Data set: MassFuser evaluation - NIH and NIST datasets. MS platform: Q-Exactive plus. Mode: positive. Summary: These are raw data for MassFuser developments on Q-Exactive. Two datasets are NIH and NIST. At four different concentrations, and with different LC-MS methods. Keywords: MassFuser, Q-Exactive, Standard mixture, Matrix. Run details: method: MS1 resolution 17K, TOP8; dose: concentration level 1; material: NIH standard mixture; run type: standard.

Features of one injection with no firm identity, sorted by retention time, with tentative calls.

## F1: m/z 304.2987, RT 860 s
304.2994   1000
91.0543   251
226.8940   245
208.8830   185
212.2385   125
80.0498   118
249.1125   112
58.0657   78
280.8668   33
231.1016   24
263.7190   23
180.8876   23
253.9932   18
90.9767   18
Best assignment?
Best ion formula, uncertain: C21H38N+. The call may need more than this one scan.

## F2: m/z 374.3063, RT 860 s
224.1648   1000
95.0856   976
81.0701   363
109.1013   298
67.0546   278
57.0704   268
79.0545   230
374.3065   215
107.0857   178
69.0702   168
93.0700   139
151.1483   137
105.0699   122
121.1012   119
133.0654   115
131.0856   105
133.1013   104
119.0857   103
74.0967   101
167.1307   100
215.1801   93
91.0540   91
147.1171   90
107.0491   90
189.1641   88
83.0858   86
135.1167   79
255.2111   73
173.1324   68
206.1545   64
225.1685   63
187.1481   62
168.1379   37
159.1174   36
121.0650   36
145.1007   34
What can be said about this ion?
Tentative formulas, best first: C24H40NO2+ 0.77. Assuming C24H40NO2+: peaks explained: 255.2111 C19H27+, 224.1648 C13H22NO2+, 215.1801 C16H23+, 206.1545 C13H20NO+, 189.1641 C14H21+, 187.1481 C14H19+, 173.1324 C13H17+, 151.1483 C11H19+, 147.1171 C11H15+, 135.1167 C10H15+, 133.1013 C10H13+, 133.0654 C9H9O+, 131.0856 C10H11+, 121.1012 C9H13+, 119.0857 C9H11+, 109.1013 C8H13+, 107.0857 C8H11+, 107.0491 C7H7O+, 105.0699 C8H9+, 95.0856 C7H11+, 93.0700 C7H9+, 91.0540 C7H7+, 83.0858 C6H11+, 81.0701 C6H9+, 79.0545 C6H7+, 74.0967 C4H12N+, 69.0702 C5H9+, 67.0546 C5H7+, 57.0704 C4H9+.

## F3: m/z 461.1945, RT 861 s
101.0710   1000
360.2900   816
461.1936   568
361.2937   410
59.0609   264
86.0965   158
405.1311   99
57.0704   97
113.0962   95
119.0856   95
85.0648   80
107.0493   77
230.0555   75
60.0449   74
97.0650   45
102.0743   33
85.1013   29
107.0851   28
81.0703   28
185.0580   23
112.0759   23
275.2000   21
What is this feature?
Low-mass fragments fit 119.0856 C9H11+, 113.0962 C7H13O+, 107.0493 C7H7O+, 101.0710 C4H9N2O+, 86.0965 C5H12N+, 60.0449 C2H6NO+, 59.0609 C2H7N2+, 57.0704 C4H9+. Commonly read as 86.0965 (leucine or isoleucine immonium), though other structures fit.

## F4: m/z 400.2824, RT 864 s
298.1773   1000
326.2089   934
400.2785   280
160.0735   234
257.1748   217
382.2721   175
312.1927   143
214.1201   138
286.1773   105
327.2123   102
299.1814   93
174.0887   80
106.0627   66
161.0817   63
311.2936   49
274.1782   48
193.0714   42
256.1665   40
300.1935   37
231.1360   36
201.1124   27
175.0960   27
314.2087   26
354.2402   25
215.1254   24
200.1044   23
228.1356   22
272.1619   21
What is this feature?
Tentatively the lipid FA 18:3;O2 amide of piperidine (C23H39NO3, [M+Na]+). This ion alone may not settle the call. Confidence 0.53.
Peak assignments: 106.0627: C5H9NNa+; 160.0735: C8H11NNaO+; 174.0887: C9H13NNaO+; 214.1201: C12H17NNaO+ loss of C11H22O2; 256.1665: C15H23NNaO+ loss of C8H16O2; 257.1748: C15H24NNaO+•; 274.1782: C15H25NNaO2+ loss of C8H14O; 286.1773: C16H25NNaO2+ loss of C7H14O; 298.1773: C17H25NNaO2+ loss of C6H14O; 312.1927: C18H27NNaO2+ loss of C5H12O; 326.2089: C19H29NNaO2+ loss of C4H10O; 382.2721: C23H37NNaO2+ loss of H2O; 400.2785: C23H39NNaO3+ precursor

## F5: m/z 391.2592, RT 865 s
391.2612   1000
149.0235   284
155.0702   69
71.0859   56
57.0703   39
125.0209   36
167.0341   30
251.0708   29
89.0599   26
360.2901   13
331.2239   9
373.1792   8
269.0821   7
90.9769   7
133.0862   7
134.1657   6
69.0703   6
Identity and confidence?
Low-mass fragments fit 89.0599 C4H9O2+, 71.0859 C5H11+, 57.0703 C4H9+.

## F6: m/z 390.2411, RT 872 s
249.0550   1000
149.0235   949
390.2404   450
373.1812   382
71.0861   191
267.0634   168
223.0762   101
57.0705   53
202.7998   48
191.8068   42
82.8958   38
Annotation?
Low-mass fragments fit 71.0861 C5H11+, 57.0705 C4H9+.

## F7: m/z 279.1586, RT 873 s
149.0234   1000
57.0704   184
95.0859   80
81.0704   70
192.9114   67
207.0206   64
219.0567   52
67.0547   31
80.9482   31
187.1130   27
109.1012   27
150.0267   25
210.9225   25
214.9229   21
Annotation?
Ion C16H23O4+, likely [M+H]+ of C16H22O4; structure open. Likely class: Benzene and substituted derivatives. Confidence 0.97.
Peak assignments: 57.0704: C4H9+; 81.0704: C6H9+ loss of C10H14O4; 95.0859: C7H11+ loss of C9H12O4; 149.0234: C8H5O3+ loss of C8H18O
Possible structures for C16H22O4 [M+H]+ (probability): Dibutyl phthalate, CCCCOC(=O)c1ccccc1C(=O)OCCCC, p=0.30; Diisobutyl phthalate, CC(C)COC(=O)c1ccccc1C(=O)OCC(C)C, p=0.08; something else, p=0.62

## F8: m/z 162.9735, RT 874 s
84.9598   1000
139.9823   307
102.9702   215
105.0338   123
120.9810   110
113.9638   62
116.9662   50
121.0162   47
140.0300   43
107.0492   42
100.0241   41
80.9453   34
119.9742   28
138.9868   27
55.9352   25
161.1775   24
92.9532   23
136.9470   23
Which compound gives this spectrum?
Probably not a sample metabolite as such: calcium adduct ion, CaC3H7O3S+. Confidence 0.65.

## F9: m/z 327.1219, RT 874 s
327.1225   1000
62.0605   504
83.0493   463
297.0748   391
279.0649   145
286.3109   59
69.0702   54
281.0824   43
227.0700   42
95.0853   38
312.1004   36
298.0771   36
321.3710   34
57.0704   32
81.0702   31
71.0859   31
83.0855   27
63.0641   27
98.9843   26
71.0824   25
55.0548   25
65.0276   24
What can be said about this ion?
Best ion formula, uncertain: C19H19O5+. Confidence 0.56.
Peak assignments: 55.0548: C4H7+; 57.0704: C4H9+; 69.0702: C5H9+; 71.0859: C5H11+; 81.0702: C6H9+; 83.0493: C5H7O+; 83.0855: C6H11+; 95.0853: C7H11+; 227.0700: C14H11O3+ loss of C5H8O2; 279.0649: C17H11O4+ loss of C2H8O; 281.0824: C17H13O4+ loss of C2H6O; 297.0748: C17H13O5+ loss of C2H6; 327.1225: C19H19O5+ precursor

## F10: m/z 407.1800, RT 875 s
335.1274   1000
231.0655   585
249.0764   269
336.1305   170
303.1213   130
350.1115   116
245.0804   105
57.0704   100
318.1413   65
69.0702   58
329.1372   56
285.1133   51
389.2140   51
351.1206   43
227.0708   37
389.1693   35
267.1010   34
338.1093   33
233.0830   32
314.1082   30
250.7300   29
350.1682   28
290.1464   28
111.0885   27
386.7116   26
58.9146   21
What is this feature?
Low-mass fragments fit 69.0702 C5H9+, 57.0704 C4H9+.

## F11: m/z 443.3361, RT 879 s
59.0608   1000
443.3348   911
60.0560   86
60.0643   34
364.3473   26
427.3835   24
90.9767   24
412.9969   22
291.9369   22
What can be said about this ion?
Best ion formula, uncertain: C23H48NaO6+. This ion alone may not settle the call. Some main peaks are unassigned, so the spectrum may be mixed.

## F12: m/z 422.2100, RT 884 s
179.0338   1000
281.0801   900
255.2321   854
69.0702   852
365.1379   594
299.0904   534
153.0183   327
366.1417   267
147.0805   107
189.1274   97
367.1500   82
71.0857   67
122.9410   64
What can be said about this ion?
Low-mass fragments fit 71.0857 C5H11+, 69.0702 C5H9+.

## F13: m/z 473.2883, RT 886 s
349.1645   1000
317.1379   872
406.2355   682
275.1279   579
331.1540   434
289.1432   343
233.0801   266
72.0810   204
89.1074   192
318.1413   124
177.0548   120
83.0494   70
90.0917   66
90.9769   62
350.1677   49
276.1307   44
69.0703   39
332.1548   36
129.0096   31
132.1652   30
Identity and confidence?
Best ion formula, uncertain: C28H41O6+. Confidence 0.56.
Peak assignments: 83.0494: C5H7O+; 177.0548: C10H9O3+; 233.0801: C13H13O4+; 275.1279: C16H19O4+ loss of C12H22O2; 289.1432: C17H21O4+ loss of C11H20O2; 317.1379: C18H21O5+ loss of C10H20O; 331.1540: C19H23O5+ loss of C9H18O; 349.1645: C19H25O6+ loss of C9H16; 406.2355: C23H34O6+•

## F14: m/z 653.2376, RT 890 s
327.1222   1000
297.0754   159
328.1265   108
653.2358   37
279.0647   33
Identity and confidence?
Best ion formula, uncertain: C38H37O10+. Confidence 0.67.
Peak assignments: 297.0754: C17H13O5+; 327.1222: C19H19O5+; 653.2358: C38H37O10+ precursor

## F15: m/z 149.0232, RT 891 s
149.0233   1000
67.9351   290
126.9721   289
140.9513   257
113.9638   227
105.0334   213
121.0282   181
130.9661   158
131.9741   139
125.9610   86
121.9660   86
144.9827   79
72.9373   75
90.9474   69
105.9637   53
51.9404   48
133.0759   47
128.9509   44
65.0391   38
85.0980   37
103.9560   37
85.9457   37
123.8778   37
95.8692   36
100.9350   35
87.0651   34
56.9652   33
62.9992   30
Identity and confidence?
Likely inorganic or metal-containing ion. Confidence 0.80.

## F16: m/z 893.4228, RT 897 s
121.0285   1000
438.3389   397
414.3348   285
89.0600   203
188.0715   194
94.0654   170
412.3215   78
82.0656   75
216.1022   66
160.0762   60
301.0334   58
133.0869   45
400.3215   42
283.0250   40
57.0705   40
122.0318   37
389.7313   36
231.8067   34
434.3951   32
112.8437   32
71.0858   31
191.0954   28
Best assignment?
Low-mass fragments fit 94.0654 C6H8N+, 89.0600 C4H9O2+, 82.0656 C5H8N+. Commonly read as 89.0600 (polyethylene glycol unit), though other structures fit.
